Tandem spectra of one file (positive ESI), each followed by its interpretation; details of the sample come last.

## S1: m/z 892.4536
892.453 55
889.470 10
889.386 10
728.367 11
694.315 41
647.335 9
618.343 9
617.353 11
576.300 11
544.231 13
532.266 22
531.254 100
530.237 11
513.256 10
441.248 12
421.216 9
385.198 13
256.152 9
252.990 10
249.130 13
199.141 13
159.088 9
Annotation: Best ion formula, uncertain: C44H62N9O11+. (p = 0.58). Elutes at 3.9 min.
Annotated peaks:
  m/z 159.088 C5H11N4O2+
  m/z 249.130 C7H17N6O4+
  m/z 694.315 C29H44N9O11+ loss of C15H18
  m/z 892.453 precursor
Candidates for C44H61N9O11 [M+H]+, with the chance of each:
  CC(C)C(N)C(=O)NC(C(=O)NC(Cc1ccc(O)cc1)C(=O)N1CCCC1C(=O)NC(Cc1c[nH]c2ccccc12)C(=O)NC(C(=O)NC(CCC(N)=O)C(=O)O)C(C)O)C(C)C 0.38
  other 0.62

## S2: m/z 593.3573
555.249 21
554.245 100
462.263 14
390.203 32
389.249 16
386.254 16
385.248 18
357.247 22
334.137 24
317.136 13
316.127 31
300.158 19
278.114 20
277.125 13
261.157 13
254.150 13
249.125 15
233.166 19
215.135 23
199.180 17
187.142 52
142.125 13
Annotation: No formula scored well. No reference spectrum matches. Elutes at 4.4 min.

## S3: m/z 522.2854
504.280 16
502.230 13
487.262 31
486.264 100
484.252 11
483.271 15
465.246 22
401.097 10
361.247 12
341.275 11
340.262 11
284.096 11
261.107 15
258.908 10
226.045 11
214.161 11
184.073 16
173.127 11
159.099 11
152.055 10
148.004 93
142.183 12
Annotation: [M+Na]+ of C26H45NO6S; a weak lead is Taurodeoxycholic acid, CC(CCC(=O)NCCS(=O)(=O)O)C1CCC2C3CCC4CC(O)CCC4(C)C3CC(O)C12C or something close to it. (p = 0.56). Elutes at 5.2 min.
Annotated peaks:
  m/z 152.055 C4H10NO5+
  m/z 184.073 C10H11NNaO+
  m/z 284.096 C13H18NO4S+
Candidates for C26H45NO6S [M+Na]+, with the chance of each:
  Taurodeoxycholic acid, CC(CCC(=O)NCCS(=O)(=O)O)C1CCC2C3CCC4CC(O)CCC4(C)C3CC(O)C12C 0.26
  Taurochenodeoxycholic acid, CC(CCC(=O)NCCS(=O)(=O)O)C1CCC2C3C(O)CC4CC(O)CCC4(C)C3CCC12C 0.04
  other 0.70

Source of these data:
Species: Mus musculus
Mass spectrometer: maXis
Preparation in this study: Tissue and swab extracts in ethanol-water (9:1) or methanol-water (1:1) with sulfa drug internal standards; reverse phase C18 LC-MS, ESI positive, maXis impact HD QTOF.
Sample: genotype: specific pathogen free; health: healthy; sex: female; method: extraction ethanol-water (9:1); C18 positive ESI; extract: ethanol-water (9:1)
Study: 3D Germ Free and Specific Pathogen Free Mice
Keywords: mouse
